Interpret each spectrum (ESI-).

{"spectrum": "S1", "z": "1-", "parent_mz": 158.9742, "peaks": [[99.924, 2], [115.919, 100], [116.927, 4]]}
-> Reads as inorganic or metal-containing ion. RT 7.0 min. Energy setting: 40.

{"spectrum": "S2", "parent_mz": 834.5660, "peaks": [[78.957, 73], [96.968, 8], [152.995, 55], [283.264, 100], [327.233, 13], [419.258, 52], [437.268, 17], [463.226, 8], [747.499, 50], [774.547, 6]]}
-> Tentatively CCCCCC=CCC=CCC=CCC=CCC=CCCC(=O)OC(COC(=O)CCCCCCCCCCCCCCCCC)COP(=O)(O)OCC(N)C(C)=O or a related isomer (C47H82NO9P, [M-H]-). Likely class: Glycerophospholipids. The spectrum may be mixed. RT 7.1 min. Energy setting: 40.
Chance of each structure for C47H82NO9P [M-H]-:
30% CCCCCC=CCC=CCC=CCC=CCC=CCCC(=O)OC(COC(=O)CCCCCCCCCCCCCCCCC)COP(=O)(O)OCC(N)C(C)=O
70% something else
Assigned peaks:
152.995 C3H6O5P-
283.264 C18H35O2-
327.233 C22H31O2-
419.258 C28H35O3-
437.268 C21H42O7P-
463.226 C25H36O6P-
747.499 C46H70NO5P-•

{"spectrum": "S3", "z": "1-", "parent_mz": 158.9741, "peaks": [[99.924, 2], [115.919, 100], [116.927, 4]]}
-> Reads as inorganic or metal-containing ion. RT 7.3 min. Energy setting: 40.

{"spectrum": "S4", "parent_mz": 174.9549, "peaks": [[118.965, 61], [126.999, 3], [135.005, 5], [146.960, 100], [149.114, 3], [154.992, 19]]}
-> Reads as inorganic or metal-containing ion. RT 7.4 min. Energy setting: 40.

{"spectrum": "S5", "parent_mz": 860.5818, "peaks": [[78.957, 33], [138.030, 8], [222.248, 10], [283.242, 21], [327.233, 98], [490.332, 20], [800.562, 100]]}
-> Ion formula C49H83NO9P-; adduct and structure open. RT 7.4 min. Energy setting: 40.

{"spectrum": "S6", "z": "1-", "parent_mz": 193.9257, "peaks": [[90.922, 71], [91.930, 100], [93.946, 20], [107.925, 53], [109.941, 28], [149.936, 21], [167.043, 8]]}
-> Reads as inorganic or metal-containing ion. RT 7.4 min. Energy setting: 40.

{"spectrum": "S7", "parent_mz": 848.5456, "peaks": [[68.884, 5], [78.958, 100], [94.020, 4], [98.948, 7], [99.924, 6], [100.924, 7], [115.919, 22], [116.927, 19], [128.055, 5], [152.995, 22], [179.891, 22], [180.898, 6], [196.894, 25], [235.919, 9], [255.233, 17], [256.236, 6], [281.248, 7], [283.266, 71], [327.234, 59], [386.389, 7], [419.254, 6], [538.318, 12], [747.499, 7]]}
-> Best ion formula, uncertain: C47H79NO10P-. Another ion of the same compound would help confirm this. The spectrum may be mixed. RT 7.4 min. Energy setting: 40.

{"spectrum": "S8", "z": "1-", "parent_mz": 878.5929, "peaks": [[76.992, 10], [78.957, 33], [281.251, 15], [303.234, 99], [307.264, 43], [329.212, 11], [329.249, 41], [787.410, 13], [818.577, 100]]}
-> Ion formula C49H85NO10P-; adduct and structure open. RT 7.5 min. Energy setting: 40.

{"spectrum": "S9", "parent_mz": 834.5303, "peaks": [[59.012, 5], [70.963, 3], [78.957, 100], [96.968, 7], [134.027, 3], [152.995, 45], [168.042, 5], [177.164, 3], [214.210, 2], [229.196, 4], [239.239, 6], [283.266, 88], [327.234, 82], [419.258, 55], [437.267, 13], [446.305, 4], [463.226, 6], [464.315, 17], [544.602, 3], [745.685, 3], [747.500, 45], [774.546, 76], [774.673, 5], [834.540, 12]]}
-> Ion formula C46H77NO10P-; adduct and structure open. Likely class: Glycerophospholipids. The spectrum may be mixed. RT 7.6 min. Energy setting: 40.
Assigned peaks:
152.995 C3H6O5P-
239.239 C16H31O-
327.234 C22H31O2-
419.258 C28H35O3-
437.267 C21H42O7P-
463.226 C25H36O6P-
464.315 C23H47NO6P-

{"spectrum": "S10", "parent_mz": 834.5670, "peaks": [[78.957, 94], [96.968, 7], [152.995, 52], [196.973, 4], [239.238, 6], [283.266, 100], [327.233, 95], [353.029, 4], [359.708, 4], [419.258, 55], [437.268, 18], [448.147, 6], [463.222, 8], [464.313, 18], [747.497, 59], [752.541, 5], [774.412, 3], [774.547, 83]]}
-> Ion formula C47H81NO9P-; adduct and structure open. Likely class: Glycerophospholipids. RT 7.7 min. Energy setting: 40.
Assigned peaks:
152.995 C3H6O5P-
239.238 C16H31O-
327.233 C22H31O2-
437.268 C21H42O7P-
464.313 C23H47NO6P-
747.497 C43H72O8P- (loss of C4H9NO)

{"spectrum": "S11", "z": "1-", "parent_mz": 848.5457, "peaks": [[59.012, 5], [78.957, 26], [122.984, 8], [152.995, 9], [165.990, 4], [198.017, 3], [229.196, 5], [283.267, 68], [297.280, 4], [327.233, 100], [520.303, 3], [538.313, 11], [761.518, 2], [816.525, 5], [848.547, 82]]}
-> C47H79NO10P-; most likely C45H76NO8P as [M+CH3COO]-. No structure assigned. RT 7.7 min. Energy setting: 40.
Assigned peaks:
229.196 C17H25-
297.280 C19H37O2-
327.233 C22H31O2-
538.313 C25H49NO9P-
848.547 C47H79NO10P- (precursor)

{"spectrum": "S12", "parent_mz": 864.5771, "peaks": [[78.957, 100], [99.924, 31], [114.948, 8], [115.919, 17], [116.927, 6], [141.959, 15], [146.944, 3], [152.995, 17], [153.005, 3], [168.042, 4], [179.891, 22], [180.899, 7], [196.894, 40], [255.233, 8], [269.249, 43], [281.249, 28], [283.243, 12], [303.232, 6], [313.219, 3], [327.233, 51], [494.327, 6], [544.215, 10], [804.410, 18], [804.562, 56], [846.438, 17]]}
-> Ion formula C48H83NO10P-; adduct and structure open. The spectrum may be mixed. RT 7.7 min. Energy setting: 40.

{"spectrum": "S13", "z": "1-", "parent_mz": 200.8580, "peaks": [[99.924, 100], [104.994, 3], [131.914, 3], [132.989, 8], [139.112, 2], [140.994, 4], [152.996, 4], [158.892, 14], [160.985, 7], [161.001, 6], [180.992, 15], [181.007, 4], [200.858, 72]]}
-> Reads as inorganic or metal-containing ion. RT 7.7 min. Energy setting: 40.

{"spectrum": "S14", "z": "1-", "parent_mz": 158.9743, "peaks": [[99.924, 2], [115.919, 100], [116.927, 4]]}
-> Reads as inorganic or metal-containing ion. RT 7.8 min. Energy setting: 40.

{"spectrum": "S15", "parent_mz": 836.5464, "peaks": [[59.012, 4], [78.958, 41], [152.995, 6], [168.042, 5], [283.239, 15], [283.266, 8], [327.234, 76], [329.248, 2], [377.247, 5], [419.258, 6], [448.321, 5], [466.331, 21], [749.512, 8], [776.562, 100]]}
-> Ion formula C46H79NO10P-; adduct and structure open. The spectrum may be mixed. RT 7.8 min. Energy setting: 40.

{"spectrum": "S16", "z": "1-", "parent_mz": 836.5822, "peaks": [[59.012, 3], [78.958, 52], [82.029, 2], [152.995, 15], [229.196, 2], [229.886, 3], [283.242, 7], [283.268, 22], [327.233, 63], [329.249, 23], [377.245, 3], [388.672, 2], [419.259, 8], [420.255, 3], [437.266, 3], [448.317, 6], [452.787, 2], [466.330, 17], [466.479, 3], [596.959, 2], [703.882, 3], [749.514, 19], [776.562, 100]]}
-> Tentatively the lipid PC O-38:6 (C46H82NO7P, [M+HCOO]-). RT 7.9 min. Energy setting: 40.
Assigned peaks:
327.233 C22H31O2-
329.249 C22H33O2-
419.259 C28H35O3-
466.330 C23H49NO6P-
749.514 C43H74O8P- (loss of C4H9NO)
776.562 C45H79NO7P- (loss of C2H4O2)

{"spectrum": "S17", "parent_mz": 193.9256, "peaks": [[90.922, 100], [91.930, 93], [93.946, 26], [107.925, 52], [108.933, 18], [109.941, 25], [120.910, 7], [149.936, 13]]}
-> Reads as inorganic or metal-containing ion. RT 8.0 min. Energy setting: 40.

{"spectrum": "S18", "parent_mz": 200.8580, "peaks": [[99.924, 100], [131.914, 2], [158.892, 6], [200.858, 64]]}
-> Reads as inorganic or metal-containing ion. RT 8.0 min. Energy setting: 40.

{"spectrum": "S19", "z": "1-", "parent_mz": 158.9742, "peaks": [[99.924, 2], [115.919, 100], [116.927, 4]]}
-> Reads as inorganic or metal-containing ion. RT 8.0 min. Energy setting: 40.

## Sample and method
Organism: Mus musculus
MS platform: Thermo Q Exactive Plus Orbitrap
Treatment: transverse aortic constriction
Time: 2 weeks post-surgery
Genotype: Fgf21 floxed control (wild type)
Method: negative ion mode, reversed phase C18
Material: heart
Sample metadata: surgery: TAC
Study: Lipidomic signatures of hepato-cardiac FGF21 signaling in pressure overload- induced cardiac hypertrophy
